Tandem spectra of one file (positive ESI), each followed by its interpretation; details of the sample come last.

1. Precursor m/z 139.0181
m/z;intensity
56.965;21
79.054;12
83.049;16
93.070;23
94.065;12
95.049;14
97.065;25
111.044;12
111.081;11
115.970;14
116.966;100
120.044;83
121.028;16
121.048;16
No annotation. Elutes at 159 s.

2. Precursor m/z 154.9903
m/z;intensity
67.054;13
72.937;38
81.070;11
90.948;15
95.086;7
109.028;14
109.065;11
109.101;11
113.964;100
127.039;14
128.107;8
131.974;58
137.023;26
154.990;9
Reads as iron adduct ion (FeC4H7N2O+). Elutes at 162 s.

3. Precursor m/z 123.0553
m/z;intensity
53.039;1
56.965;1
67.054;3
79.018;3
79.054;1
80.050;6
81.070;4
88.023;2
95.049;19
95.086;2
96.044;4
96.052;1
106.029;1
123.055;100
The ion is C6H7N2O+. Elutes at 163 s.

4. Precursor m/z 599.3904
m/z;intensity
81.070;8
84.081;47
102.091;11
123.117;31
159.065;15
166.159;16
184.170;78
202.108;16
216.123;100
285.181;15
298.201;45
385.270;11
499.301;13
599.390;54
Ion formula probably C31H55N2O9+. Elutes at 163 s.
Peak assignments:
- 81.070 C6H9+
- 84.081 C5H10N+
- 102.091 C5H12NO+
- 123.117 C9H15+
- 159.065 C7H11O4+
- 166.159 C11H20N+
- 184.170 C11H22NO+
- 202.108 C9H16NO4+
- 216.123 C10H18NO4+
- 285.181 C14H25N2O4+
- 298.201 C16H28NO4+
- 385.270 C20H37N2O5+
- 499.301 C25H43N2O8+
- 599.390 precursor

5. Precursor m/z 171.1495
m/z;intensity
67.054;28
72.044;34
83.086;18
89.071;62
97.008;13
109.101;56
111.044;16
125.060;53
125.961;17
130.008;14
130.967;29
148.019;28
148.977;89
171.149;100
The ion is C9H19N2O+. This scan alone may not settle the call. Elutes at 166 s.

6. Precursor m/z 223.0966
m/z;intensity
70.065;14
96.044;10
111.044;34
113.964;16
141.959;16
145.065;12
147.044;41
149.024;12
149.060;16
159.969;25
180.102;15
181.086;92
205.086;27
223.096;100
Neutral losses: H2O to 205.086, C2H2O to 181.086. Low-mass fragments fit 111.044 C6H7O2+, 70.065 C4H8N+. Elutes at 167 s.

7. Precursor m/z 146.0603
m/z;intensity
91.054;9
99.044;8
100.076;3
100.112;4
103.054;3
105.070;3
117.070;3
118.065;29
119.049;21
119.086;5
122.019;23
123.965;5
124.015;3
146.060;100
Ion formula probably C9H8NO+. Elutes at 167 s.
Peak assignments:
- 91.054 C7H7+ (loss of C2HNO)
- 103.054 C8H7+ (loss of HNCO)
- 118.065 C8H8N+ (loss of CO)
- 119.049 C8H7O+ (loss of HCN)
- 146.060 precursor

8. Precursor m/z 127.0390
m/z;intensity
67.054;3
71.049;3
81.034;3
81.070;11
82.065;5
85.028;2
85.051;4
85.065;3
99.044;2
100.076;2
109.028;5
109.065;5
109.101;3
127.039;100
Neutral losses: H2O to 109.028, CO to 99.044, C2H2O to 85.028, CH2O2 to 81.034. Low-mass fragments fit 109.028 C6H5O2+, 99.044 C5H7O2+, 85.028 C4H5O2+, 81.034 C5H5O+, 71.049 C4H7O+, 67.054 C5H7+. Elutes at 168 s.

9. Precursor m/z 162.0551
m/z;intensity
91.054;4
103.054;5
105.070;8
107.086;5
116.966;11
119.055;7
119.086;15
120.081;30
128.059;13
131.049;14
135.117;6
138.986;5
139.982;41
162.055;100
Ion formula probably C9H8NO2+. Elutes at 169 s.

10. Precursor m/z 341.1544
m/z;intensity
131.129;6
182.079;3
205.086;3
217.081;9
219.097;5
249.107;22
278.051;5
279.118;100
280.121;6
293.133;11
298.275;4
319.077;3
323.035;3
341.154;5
Ion formula probably C11H22N6NaO5+. Elutes at 169 s.
Peak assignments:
- 131.129 C5H15N4+
- 249.107 C8H14N6NaO2+ (loss of C3H8O3)
- 279.118 C9H16N6NaO3+ (loss of C2H6O2)
- 293.133 C10H18N6NaO3+ (loss of CH4O2)
- 341.154 precursor
Structure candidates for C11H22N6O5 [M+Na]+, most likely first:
- 0.06 COCN(CO)c1nc(NCO)nc(N(COC)COC)n1
- 0.04 COCN(CO)c1nc(N(C)CO)nc(N(CO)COC)n1 (in silico)
- 0.03 COCNc1nc(N(CO)COC)nc(N(CO)COC)n1
- 0.87 other

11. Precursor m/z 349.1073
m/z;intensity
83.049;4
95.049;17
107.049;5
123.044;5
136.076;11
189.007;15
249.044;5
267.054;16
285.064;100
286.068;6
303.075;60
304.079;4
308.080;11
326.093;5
Low-mass fragments fit 136.076 C8H10NO+, 123.044 C7H7O2+, 107.049 C7H7O+, 95.049 C6H7O+. Elutes at 170 s.

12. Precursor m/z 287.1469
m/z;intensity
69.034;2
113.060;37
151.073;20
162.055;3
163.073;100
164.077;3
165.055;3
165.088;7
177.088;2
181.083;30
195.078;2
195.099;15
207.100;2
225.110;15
Ranked ion formulas (unconfirmed): C12H24NaO6+ (score 0.08, explains 58%). Elutes at 173 s.

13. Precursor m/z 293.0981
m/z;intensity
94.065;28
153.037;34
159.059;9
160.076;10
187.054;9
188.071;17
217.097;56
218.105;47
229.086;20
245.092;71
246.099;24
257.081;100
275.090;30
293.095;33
Unknown. Elutes at 175 s.

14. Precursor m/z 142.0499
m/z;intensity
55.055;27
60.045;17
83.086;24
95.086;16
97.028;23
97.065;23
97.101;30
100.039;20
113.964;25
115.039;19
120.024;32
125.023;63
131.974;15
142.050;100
Ion formula probably C6H8NO3+. This scan alone may not settle the call. Elutes at 179 s.

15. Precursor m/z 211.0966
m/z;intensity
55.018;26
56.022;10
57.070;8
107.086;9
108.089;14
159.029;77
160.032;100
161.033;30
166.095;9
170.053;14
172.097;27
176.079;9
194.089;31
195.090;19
Ion formula probably C11H15O4+. Some main peaks are unassigned, so the spectrum may be mixed. Elutes at 180 s.

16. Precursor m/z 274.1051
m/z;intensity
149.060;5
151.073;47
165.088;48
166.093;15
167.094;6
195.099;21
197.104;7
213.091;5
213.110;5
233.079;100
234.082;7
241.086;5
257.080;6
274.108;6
Ion formula probably C13H17NNaO4+. Elutes at 182 s.
Peak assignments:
- 149.060 C9H9O2+
- 151.073 C7H12NaO2+
- 165.088 C8H14NaO2+
- 233.079 C11H14NaO4+ (loss of C2H3N)
- 274.108 precursor

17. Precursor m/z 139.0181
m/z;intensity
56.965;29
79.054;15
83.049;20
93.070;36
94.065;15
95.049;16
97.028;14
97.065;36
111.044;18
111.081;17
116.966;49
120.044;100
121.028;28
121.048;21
Not annotated. Elutes at 182 s.

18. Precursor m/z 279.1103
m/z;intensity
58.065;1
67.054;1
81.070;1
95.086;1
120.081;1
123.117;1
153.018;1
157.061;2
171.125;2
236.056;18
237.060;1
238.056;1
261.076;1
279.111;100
Ion C15H16N2NaO2+, likely [M+Na]+ of C15H16N2O2; structure open. This scan alone may not settle the call. Elutes at 183 s.
Peak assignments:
- 58.065 C3H8N+
- 67.054 C5H7+
- 81.070 C6H9+
- 95.086 C7H11+
- 120.081 C8H10N+
- 236.056 C12H9N2NaO2+•
- 279.111 precursor
Structure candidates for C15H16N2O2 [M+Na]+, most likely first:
- 0.15 Quinolactacin B, CC(C)C1N=C(O)c2c1n(C)c1ccccc1c2=O
- 0.85 other

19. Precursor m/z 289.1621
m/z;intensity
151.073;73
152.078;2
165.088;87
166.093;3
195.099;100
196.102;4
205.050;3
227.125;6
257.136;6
[M+H]+ of C10H20N6O4; best candidate, uncertain: COCN(CO)c1nc(N)nc(N(COC)COC)n1. Class: Organooxygen compounds. Elutes at 184 s.
Peak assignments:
- 195.099 C7H11N6O+ (loss of C3H10O3)
- 227.125 C8H15N6O2+ (loss of C2H6O2)
- 257.136 C9H17N6O3+ (loss of CH4O)
Structure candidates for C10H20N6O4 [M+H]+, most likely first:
- 0.50 COCN(CO)c1nc(N)nc(N(COC)COC)n1
- 0.13 COCNc1nc(NCOC)nc(N(CO)COC)n1
- 0.37 other

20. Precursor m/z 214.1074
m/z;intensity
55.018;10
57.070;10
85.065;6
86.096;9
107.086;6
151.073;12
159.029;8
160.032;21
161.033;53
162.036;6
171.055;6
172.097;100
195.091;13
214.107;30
Ion C10H16NO4+, likely [M+H]+ of C10H15NO4; structure open. This scan alone may not settle the call. Elutes at 187 s.
Peak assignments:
- 55.018 C3H3O+
- 57.070 C4H9+
- 85.065 C5H9O+
- 86.096 C5H12N+
- 107.086 C8H11+
- 172.097 C8H14NO3+ (loss of C2H2O)
- 214.107 precursor

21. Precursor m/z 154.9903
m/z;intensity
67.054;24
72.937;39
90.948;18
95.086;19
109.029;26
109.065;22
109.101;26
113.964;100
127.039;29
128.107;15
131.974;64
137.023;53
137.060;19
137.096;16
Reads as iron adduct ion (FeC4H7N2O+). Elutes at 187 s.

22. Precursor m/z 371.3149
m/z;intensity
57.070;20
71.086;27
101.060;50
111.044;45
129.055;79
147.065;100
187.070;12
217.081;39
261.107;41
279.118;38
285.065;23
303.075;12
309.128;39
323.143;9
Ion formula probably C22H43O4+. Elutes at 187 s.
Peak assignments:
- 57.070 C4H9+
- 71.086 C5H11+
- 101.060 C5H9O2+
- 111.044 C6H7O2+
- 129.055 C6H9O3+
- 147.065 C6H11O4+

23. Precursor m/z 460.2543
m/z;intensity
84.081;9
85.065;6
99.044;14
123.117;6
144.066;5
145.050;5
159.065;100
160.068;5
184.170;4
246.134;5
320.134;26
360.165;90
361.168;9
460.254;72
Ion C22H38NO9+, likely [M+H]+ of C22H37NO9; structure open. Elutes at 189 s.
Peak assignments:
- 84.081 C5H10N+
- 85.065 C5H9O+
- 99.044 C5H7O2+
- 123.117 C9H15+
- 144.066 C6H10NO3+
- 145.050 C6H9O4+
- 159.065 C7H11O4+
- 184.170 C11H22NO+
- 246.134 C11H20NO5+
- 320.134 C13H22NO8+
- 360.165 C16H26NO8+
- 460.254 precursor
Structure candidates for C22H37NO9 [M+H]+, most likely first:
- 0.18 COC(=O)CCC(=O)OCCOC(=O)CCC(=O)OCCN1C(C)(C)CC(O)CC1(C)C (in silico)
- 0.82 other

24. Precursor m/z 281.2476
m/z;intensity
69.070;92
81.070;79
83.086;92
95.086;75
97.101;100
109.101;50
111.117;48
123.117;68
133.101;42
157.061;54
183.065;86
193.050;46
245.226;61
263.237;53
Neutral losses: H2O to 263.237, 2 H2O to 245.226. Low-mass fragments fit 123.117 C9H15+, 111.117 C8H15+, 109.101 C8H13+, 97.101 C7H13+, 95.086 C7H11+, 83.086 C6H11+, 81.070 C6H9+, 69.070 C5H9+. Elutes at 192 s.

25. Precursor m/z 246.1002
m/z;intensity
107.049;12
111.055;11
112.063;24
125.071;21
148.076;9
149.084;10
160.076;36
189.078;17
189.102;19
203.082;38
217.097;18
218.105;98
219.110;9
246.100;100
Likely metal adduct ion. Elutes at 192 s.

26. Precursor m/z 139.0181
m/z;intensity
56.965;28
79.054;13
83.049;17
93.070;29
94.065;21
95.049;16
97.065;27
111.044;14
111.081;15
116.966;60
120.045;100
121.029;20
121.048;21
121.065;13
Unassigned. Elutes at 193 s.

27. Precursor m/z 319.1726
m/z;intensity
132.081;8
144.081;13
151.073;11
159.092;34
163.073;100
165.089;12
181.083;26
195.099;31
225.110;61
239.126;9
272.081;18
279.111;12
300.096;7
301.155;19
[M+H]+ of C11H22N6O5; a weak lead is COCN(CO)c1nc(NCO)nc(N(COC)COC)n1 or something close to it. This scan alone may not settle the call. Elutes at 194 s.
Peak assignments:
- 163.073 C6H7N6+
- 165.089 C6H9N6+
- 225.110 C8H13N6O2+ (loss of C3H10O3)
- 239.126 C9H15N6O2+ (loss of C2H8O3)
Structure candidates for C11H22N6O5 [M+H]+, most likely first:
- 0.24 COCN(CO)c1nc(NCO)nc(N(COC)COC)n1
- 0.19 COCNc1nc(N(CO)COC)nc(N(CO)COC)n1
- 0.57 other

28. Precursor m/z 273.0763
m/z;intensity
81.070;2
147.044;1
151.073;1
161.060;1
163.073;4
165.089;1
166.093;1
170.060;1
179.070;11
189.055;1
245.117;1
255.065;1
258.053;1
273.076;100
Ion formula probably C15H13O5+. Elutes at 203 s.

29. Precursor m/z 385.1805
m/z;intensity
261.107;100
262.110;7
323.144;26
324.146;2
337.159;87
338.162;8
Ion formula probably C13H26N6NaO6+. Elutes at 203 s.
Peak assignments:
- 261.107 C8H15N5O5+•
- 323.144 C11H20N6NaO4+ (loss of C2H6O2)
- 337.159 C12H22N6NaO4+ (loss of CH4O2)
Structure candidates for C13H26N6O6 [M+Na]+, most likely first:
- 0.32 COCN(COC)c1nc(N(CO)CO)nc(N(COC)COC)n1
- 0.12 COCN(CO)c1nc(N(CO)COC)nc(N(COC)COC)n1
- 0.56 other

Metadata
Source given for the study: Alternaria
Instrument: Q Exactive
Preparation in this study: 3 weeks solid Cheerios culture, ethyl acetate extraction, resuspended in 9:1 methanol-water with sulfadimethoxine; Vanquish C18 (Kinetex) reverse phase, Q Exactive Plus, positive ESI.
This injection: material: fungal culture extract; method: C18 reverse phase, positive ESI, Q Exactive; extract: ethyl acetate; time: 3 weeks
Title: Chemical and Genetic Fungal Diversity
